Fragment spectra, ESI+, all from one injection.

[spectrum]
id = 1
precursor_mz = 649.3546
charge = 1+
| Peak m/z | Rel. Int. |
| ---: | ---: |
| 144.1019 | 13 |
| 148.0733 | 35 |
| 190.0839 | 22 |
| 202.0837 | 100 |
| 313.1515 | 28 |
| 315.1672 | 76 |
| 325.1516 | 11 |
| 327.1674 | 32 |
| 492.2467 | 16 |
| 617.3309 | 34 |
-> Losses from the precursor: CH4O to 617.3309. No confident formula. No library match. Elutes at 4.7 min.

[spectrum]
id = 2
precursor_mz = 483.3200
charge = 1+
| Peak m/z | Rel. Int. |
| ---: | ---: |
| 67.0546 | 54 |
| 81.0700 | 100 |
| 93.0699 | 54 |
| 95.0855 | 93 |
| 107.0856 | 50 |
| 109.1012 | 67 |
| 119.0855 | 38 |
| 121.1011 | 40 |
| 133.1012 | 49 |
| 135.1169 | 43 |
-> Tentative composition C22H48N2O7P+. This ion alone may not settle the call. Elutes at 4.7 min.

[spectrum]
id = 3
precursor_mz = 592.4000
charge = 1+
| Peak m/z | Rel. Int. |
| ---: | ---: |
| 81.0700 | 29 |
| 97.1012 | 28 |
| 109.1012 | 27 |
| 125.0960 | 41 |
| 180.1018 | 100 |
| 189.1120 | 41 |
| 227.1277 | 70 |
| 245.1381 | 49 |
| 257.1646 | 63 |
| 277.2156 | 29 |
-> Fragments with one fitting formula: 109.1012 C8H13+, 97.1012 C7H13+, 81.0700 C6H9+. Ranked ion formulas (unconfirmed): C30H59NO8P+ (100% of fragment height). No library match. Elutes at 4.7 min.

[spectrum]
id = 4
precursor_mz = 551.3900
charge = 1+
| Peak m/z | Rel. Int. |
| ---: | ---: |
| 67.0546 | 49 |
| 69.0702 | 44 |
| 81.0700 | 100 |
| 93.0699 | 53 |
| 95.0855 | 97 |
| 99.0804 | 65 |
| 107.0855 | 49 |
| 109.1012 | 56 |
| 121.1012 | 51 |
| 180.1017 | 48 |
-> Fragments with one fitting formula: 109.1012 C8H13+, 107.0855 C8H11+, 95.0855 C7H11+, 93.0699 C7H9+, 81.0700 C6H9+, 69.0702 C5H9+, 67.0546 C5H7+. Ranked ion formulas (unconfirmed): C39H51O2+ (95% of fragment height); C32H55O7+ (95% of fragment height); C36H55O2S+ (95% of fragment height). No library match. Elutes at 4.7 min.

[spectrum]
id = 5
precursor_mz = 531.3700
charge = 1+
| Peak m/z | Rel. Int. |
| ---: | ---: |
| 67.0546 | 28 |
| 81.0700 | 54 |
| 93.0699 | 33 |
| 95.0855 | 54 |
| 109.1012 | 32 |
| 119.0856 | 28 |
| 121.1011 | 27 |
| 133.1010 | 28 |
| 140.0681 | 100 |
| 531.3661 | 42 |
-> Tentative composition C32H51O6+. A better scan would help confirm this. Elutes at 4.7 min.

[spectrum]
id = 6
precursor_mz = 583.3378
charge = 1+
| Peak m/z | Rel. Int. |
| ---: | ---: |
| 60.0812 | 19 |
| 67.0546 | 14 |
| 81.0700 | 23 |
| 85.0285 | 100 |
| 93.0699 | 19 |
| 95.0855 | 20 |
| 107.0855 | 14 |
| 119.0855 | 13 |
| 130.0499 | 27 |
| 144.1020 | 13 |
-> Fragments with one fitting formula: 130.0499 C5H8NO3+, 107.0855 C8H11+, 95.0855 C7H11+, 93.0699 C7H9+, 85.0285 C4H5O2+, 81.0700 C6H9+, 67.0546 C5H7+, 60.0812 C3H10N+. No confident formula. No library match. Elutes at 4.8 min.

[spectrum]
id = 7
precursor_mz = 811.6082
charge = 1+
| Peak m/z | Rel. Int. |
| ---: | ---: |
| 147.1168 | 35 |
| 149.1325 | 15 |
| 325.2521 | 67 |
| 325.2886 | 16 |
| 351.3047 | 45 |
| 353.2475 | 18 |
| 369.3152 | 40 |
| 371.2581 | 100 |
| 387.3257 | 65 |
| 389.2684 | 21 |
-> Fragments with one fitting formula: 149.1325 C11H17+, 147.1168 C11H15+. No confident formula. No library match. Elutes at 4.8 min.

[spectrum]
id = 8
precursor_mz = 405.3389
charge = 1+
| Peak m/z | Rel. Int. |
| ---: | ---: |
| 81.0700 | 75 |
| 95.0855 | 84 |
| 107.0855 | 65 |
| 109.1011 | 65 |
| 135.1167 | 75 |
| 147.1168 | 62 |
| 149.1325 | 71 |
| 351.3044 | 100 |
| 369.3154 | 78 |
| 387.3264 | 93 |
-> Fragments with one fitting formula: 149.1325 C11H17+, 147.1168 C11H15+, 109.1011 C8H13+, 107.0855 C8H11+, 95.0855 C7H11+, 81.0700 C6H9+. No confident formula. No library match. Elutes at 4.9 min.

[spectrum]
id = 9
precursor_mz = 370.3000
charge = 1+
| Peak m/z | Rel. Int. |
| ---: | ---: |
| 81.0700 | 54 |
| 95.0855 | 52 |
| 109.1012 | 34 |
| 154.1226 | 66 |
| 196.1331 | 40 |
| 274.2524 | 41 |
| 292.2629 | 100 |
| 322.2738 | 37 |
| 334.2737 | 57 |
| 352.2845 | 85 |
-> Fragments with one fitting formula: 109.1012 C8H13+, 95.0855 C7H11+, 81.0700 C6H9+. No confident formula. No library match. Elutes at 4.9 min.

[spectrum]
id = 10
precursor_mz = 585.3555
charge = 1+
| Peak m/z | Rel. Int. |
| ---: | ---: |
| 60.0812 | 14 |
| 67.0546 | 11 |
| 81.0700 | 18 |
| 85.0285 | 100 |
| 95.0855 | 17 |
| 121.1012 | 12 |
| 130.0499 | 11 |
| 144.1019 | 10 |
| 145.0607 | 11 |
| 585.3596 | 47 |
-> Fragments with one fitting formula: 130.0499 C5H8NO3+, 95.0855 C7H11+, 85.0285 C4H5O2+, 81.0700 C6H9+, 67.0546 C5H7+, 60.0812 C3H10N+. No confident formula. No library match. Elutes at 4.9 min.

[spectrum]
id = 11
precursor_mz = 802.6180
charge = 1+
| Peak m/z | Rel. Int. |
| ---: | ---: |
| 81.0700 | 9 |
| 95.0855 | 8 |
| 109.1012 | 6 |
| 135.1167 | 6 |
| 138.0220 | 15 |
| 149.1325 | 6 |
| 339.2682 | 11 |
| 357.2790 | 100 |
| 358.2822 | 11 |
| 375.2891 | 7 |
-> Likely ChenoDeoxyCholic acid, CC(CCC(=O)O)C1CCC2C3C(O)CC4CC(O)CCC4(C)C3CCC12C or a close isomer (C24H40O4, [2M+NH4]+). This ion alone may not settle the call. Elutes at 5.0 min.

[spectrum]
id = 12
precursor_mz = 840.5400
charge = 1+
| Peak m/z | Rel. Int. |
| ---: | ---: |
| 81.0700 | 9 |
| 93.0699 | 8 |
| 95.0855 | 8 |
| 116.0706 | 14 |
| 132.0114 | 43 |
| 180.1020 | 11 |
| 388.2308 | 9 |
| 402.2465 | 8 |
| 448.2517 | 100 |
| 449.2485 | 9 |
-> Fragments with one fitting formula: 116.0706 C5H10NO2+, 95.0855 C7H11+, 93.0699 C7H9+, 81.0700 C6H9+. No confident formula. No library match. Elutes at 5.0 min.

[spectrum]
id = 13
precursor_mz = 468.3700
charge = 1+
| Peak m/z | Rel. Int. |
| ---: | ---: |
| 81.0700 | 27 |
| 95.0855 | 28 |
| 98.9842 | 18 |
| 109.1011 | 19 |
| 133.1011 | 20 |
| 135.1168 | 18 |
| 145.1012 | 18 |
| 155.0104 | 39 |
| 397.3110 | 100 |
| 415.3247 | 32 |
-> Fragment formulas: 397.3110 C27H41O2+, 145.1012 C11H13+, 109.1011 C8H13+, 95.0855 C7H11+, 81.0700 C6H9+. Likely trihydroxycholestanoic acid, CC(CCCC(C)C1CCC2C3C(O)CC4CC(O)CCC4(C)C3CC(O)C12C)C(=O)O or a close isomer (C27H46O5, [M+NH4]+). Elutes at 5.0 min.
Possible structures for C27H46O5 [M+NH4]+ (probability): trihydroxycholestanoic acid, CC(CCCC(C)C1CCC2C3C(O)CC4CC(O)CCC4(C)C3CC(O)C12C)C(=O)O (50%); CC(CCCC(C)C1CC(O)C2C3C(O)CC4CC(O)CCC4(C)C3CCC12C)C(=O)O (8%); CC(CCCC(C)C1C(O)CC2C3C(O)CC4CC(O)CCC4(C)C3CCC21C)C(=O)O (8%); CCCC1C(O)C2C(CC(O)C3(C)C(C(C)CCC(=O)O)CCC23)C2(C)CCC(O)CC12 (6%); CCC1C(O)C2C(CC(O)C3(C)C(C(C)CC(C)C(=O)O)CCC23)C2(C)CCC(O)CC12 (4%); something else (24%)

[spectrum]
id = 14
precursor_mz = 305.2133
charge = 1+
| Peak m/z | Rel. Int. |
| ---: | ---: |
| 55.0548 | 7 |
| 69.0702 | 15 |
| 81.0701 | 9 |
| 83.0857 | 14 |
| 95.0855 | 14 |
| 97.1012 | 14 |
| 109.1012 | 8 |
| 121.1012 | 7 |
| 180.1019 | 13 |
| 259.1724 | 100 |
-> Losses from the precursor: C2H6O to 259.1724. Fragments: 259.1724 C14H27O2S+, 69.0702 C5H9+. C16H33O3S+; most likely C16H32O3S as [M+H]+. No structure assigned. Elutes at 5.0 min.

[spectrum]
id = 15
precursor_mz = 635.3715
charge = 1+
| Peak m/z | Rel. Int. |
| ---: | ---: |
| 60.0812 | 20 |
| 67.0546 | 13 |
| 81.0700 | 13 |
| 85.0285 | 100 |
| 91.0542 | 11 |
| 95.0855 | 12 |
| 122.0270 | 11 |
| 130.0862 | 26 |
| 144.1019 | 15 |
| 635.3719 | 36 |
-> Fragments with one fitting formula: 95.0855 C7H11+, 91.0542 C7H7+, 85.0285 C4H5O2+, 81.0700 C6H9+, 67.0546 C5H7+, 60.0812 C3H10N+. No confident formula. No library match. Elutes at 5.1 min.

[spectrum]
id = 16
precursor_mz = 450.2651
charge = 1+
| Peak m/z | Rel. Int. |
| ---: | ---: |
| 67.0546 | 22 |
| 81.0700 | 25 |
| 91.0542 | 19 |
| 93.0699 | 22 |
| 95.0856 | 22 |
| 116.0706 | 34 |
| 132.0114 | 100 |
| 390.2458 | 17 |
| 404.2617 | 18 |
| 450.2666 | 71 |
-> Losses from the precursor: CH2O2 to 404.2617, C2H4O2 to 390.2458. Ranked ion formulas (unconfirmed): C25H40NO4S+ (100% of fragment height). Assuming C25H40NO4S+: peaks explained: 132.0114 C4H6NO2S+, 116.0706 C5H10NO2+. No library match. Elutes at 5.1 min.

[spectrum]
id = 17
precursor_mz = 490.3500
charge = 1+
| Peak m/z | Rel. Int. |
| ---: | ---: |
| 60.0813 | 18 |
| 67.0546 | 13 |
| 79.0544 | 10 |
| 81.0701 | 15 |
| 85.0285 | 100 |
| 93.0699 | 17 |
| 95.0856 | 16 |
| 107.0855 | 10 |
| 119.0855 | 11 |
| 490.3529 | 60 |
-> Peaks explained: 95.0856 C7H11+, 93.0699 C7H9+, 85.0285 C4H5O2+, 60.0813 C3H10N+. Tentatively the lipid CAR 22:5;O (C29H47NO5, [M+H]+). Elutes at 5.1 min.

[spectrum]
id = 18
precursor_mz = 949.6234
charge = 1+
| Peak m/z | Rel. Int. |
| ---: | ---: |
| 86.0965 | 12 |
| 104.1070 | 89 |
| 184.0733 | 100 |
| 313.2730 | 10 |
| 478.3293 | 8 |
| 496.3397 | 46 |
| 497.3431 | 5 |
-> Fragments with one fitting formula: 104.1070 C5H14NO+, 86.0965 C5H12N+. No confident formula. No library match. Elutes at 5.1 min.

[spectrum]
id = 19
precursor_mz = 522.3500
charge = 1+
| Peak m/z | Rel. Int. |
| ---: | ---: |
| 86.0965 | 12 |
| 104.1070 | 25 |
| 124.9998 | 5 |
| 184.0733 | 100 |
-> Fragments with one fitting formula: 104.1070 C5H14NO+, 86.0965 C5H12N+. No confident formula. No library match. Elutes at 5.2 min.

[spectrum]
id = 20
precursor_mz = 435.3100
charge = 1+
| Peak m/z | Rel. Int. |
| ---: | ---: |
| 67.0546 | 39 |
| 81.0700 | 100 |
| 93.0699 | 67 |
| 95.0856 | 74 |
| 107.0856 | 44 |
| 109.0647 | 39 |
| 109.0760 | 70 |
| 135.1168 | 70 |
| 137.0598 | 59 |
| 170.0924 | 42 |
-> Fragments with one fitting formula: 109.0760 C6H9N2+, 107.0856 C8H11+, 95.0856 C7H11+, 93.0699 C7H9+, 81.0700 C6H9+, 67.0546 C5H7+. No confident formula. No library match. Elutes at 5.2 min.

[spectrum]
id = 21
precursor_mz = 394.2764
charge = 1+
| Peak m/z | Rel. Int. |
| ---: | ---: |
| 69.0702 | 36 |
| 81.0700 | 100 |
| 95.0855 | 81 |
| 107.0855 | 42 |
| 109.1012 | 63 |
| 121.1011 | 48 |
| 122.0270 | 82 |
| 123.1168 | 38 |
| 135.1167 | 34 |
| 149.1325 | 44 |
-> Main product ions: 149.1325 C11H17+, 122.0270 C3H8NO2S+, 109.1012 C8H13+, 107.0855 C8H11+, 95.0855 C7H11+, 81.0700 C6H9+. [M+H]+ of C23H39NO2S; best candidate, uncertain: S-geranylgeranyl-cysteine, CC(C)=CCCC(C)=CCCC(C)=CCCC(C)=CCSCC(N)C(=O)O. Elutes at 5.2 min.
Possible structures for C23H39NO2S [M+H]+ (probability): S-geranylgeranyl-cysteine, CC(C)=CCCC(C)=CCCC(C)=CCCC(C)=CCSCC(N)C(=O)O (59%); CC(C)=CCCC(C)=CCC(C=C(C)CCC=C(C)C)SCC(N)C(=O)O (6%); CC(C)=CCCC(C)=CCCC(C)=CCCC(C)=CCNC(CS)C(=O)O (5%); CC(C)=CCCC(C)=CCCC(C)=CCCC(C)=CCOC(=O)C(N)CS (3%); something else (27%)

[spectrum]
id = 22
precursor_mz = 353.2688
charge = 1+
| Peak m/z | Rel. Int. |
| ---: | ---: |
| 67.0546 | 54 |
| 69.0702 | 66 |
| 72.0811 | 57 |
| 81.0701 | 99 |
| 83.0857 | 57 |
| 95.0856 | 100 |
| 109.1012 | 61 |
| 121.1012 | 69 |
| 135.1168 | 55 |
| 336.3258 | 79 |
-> Fragment formulas: 95.0856 C7H11+, 81.0701 C6H9+. Tentatively the lipid MG 18:2;O (C21H38O5, [M+H-H2O]+). Elutes at 5.3 min.

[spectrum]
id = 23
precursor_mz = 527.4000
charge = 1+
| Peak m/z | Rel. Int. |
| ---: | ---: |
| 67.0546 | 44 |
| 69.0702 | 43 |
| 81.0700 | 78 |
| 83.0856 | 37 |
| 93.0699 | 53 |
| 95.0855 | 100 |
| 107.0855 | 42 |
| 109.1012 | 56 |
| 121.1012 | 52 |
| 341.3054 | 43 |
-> Fragments with one fitting formula: 109.1012 C8H13+, 107.0855 C8H11+, 95.0855 C7H11+, 93.0699 C7H9+, 83.0856 C6H11+, 81.0700 C6H9+, 69.0702 C5H9+, 67.0546 C5H7+. Ranked ion formulas (unconfirmed): C33H55N2OS+ (100% of fragment height). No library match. Elutes at 5.3 min.

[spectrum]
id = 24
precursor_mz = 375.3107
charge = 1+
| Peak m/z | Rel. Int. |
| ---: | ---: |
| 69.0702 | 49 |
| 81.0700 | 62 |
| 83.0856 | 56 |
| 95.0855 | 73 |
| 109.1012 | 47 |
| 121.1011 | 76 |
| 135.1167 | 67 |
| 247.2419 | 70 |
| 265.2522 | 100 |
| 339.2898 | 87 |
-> Losses from the precursor: 2 H2O to 339.2898. Main product ions: 339.2898 C21H39O3+, 265.2522 C18H33O+, 95.0855 C7H11+. Probably MG 18:0;O, C21H42O5, as [M+H]+. Elutes at 5.3 min.

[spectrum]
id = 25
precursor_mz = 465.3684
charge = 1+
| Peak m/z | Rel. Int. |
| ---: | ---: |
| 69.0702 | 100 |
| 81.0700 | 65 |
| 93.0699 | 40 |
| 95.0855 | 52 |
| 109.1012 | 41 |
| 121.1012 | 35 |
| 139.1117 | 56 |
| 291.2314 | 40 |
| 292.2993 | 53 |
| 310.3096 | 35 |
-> Main product ions: 292.2993 C20H38N+, 139.1117 C9H15O+, 109.1012 C8H13+, 95.0855 C7H11+, 81.0700 C6H9+, 69.0702 C5H9+. Tentative composition C27H49N2O4+. Elutes at 5.3 min.

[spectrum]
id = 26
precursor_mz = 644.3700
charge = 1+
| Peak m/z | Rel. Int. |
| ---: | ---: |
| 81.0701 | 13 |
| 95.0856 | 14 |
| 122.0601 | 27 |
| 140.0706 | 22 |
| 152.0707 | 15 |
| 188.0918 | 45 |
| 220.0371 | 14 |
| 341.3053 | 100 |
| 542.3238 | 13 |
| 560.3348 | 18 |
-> Fragments: 341.3053 C21H41O3+, 188.0918 C8H14NO4+, 140.0706 C7H10NO2+, 122.0601 C7H8NO+. C29H59NO12P+; most likely C29H58NO12P as [M+H]+. No structure assigned. Elutes at 5.3 min.
Possible structures for C29H58NO12P [M+H]+ (probability): CCCCCCCCCCCCCCCCCC(=O)OCC(O)COP(=O)(O)OCCNCC1(O)OCC(O)C(O)C1O (30%); CCCCCCCCCCCCCCCCCC(=O)OC(CO)COP(=O)(O)OCCNCC1(O)OCC(O)C(O)C1O (19%); something else (51%)

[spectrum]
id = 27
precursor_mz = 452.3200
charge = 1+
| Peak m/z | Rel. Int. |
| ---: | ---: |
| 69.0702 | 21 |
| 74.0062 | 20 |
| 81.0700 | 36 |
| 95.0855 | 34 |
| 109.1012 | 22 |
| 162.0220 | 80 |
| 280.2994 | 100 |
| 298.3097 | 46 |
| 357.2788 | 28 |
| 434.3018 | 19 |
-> Tentative composition C22H46NO8+. A better scan would help confirm this. Elutes at 5.3 min.

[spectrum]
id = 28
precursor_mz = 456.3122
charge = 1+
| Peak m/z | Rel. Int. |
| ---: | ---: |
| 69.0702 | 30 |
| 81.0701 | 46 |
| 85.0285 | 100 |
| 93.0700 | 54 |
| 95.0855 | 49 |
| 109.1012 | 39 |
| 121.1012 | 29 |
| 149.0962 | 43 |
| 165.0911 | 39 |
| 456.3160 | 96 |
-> Fragments with one fitting formula: 109.1012 C8H13+, 95.0855 C7H11+, 93.0700 C7H9+, 85.0285 C4H5O2+, 81.0701 C6H9+, 69.0702 C5H9+. Ranked ion formulas (unconfirmed): C28H42NO4+ (88% of fragment height); C25H46NO4S+ (96% of fragment height). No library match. Elutes at 5.3 min.

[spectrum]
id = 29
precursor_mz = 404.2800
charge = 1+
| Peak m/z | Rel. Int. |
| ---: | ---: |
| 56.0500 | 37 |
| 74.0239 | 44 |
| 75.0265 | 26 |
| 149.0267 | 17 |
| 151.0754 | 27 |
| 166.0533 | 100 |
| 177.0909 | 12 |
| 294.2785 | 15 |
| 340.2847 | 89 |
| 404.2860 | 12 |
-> C21H42NO4S+; most likely C21H41NO4S as [M+H]+. No structure assigned. A better scan would help confirm this. Elutes at 5.3 min.
Possible structures for C21H41NO4S [M+H]+ (probability): 2-(hexadecanoylamino)-4-methylsulfinylbutanoic acid, CCCCCCCCCCCCCCCC(=O)NC(CCS(C)=O)C(=O)O (in silico) (11%); something else (89%)

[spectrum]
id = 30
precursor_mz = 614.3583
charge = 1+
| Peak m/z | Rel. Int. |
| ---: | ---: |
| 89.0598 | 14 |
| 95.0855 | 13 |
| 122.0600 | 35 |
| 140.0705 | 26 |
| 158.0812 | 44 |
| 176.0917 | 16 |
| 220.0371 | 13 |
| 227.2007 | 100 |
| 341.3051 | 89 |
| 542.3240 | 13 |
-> Fragments with one fitting formula: 95.0855 C7H11+, 89.0598 C4H9O2+. No confident formula. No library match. Elutes at 5.3 min.

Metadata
Organism or sample type: Homo sapiens
Instrument: Q Exactive
Preparation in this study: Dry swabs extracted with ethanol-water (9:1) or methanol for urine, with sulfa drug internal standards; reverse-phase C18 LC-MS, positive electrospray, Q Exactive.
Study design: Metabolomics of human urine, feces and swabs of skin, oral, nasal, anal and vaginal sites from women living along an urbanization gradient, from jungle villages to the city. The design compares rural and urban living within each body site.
Clinical group: healthy
Material: feces
Extract: ethanol-water (9:1)
Method: C18 positive ESI, Q Exactive
Dataset: Amerindians UrbanizationGradient
Keywords: feces, urine, skin, urban
Repository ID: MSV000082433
